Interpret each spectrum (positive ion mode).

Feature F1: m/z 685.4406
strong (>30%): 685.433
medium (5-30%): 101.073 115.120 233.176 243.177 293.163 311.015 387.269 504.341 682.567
Ion formula probably C42H63NaO4P+. This ion alone may not settle the call. Eluted at 566 s.

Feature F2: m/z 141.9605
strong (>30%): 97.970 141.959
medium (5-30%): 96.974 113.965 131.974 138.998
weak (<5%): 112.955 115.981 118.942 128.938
Reads as inorganic or metal-containing ion. (p = 0.80). Eluted at 599 s.

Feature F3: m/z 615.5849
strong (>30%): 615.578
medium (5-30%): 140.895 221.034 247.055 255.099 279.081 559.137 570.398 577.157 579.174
Ion formula probably C38H76N2NaO2+. This ion alone may not settle the call. Much of the strong signal is not assigned to this ion. Eluted at 562 s.

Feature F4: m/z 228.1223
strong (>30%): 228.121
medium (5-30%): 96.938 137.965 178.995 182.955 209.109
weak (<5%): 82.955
Composition C9H19NNaO4+; not identified further. This ion alone may not settle the call. Eluted at 523 s.

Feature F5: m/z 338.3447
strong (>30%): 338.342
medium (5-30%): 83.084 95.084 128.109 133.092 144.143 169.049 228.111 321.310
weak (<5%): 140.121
Ion formula probably C22H44NO+. A better scan would help confirm this. Eluted at 538 s.

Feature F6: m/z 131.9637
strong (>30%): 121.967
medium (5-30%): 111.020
Reads as inorganic or metal-containing ion. (p = 0.80). Eluted at 529 s.

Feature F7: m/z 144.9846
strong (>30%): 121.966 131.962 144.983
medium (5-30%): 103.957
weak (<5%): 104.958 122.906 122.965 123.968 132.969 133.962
Ion formula probably C5H2N2NaS+. A better scan would help confirm this. Eluted at 548 s.

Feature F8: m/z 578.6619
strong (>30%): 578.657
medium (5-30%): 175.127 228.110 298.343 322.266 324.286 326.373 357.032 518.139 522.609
Ion formula probably C40H84N+. A better scan would help confirm this. Eluted at 561 s.

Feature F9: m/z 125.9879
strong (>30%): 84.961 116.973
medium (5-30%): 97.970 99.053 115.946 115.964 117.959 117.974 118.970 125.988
Reads as inorganic or metal-containing ion. (p = 0.80). Eluted at 601 s.

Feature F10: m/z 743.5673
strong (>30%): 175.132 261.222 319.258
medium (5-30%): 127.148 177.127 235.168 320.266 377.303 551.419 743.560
By mass alone: 127.148 C9H19+. Eluted at 521 s.

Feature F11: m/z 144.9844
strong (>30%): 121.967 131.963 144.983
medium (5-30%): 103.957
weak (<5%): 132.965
Reads as chromium adduct ion (CrC2H7NO3+). (p = 0.86). Eluted at 596 s.

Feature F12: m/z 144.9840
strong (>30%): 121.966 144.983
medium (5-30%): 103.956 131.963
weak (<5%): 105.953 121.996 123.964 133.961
Reads as chromium adduct ion (CrC2H7NO3+). (p = 0.86). Eluted at 510 s.

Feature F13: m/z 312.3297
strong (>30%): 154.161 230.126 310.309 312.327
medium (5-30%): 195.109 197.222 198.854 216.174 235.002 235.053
Ion formula probably C20H42NO+. A better scan would help confirm this. Eluted at 519 s.

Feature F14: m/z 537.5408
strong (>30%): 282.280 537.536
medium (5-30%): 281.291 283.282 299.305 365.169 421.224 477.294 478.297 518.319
Ion formula probably C34H69N2O2+. A better scan would help confirm this. Eluted at 535 s.

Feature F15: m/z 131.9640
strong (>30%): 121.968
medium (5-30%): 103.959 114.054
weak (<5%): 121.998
Reads as inorganic or metal-containing ion. A better scan would help confirm this. (p = 0.75). Eluted at 590 s.

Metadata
Species: Homo sapiens
Mass spectrometer: maXis
Preparation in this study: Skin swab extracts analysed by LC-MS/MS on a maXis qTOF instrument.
Run details: material: skin swab extract
Dataset: skin swabs
Tags: skin swabs, lesions
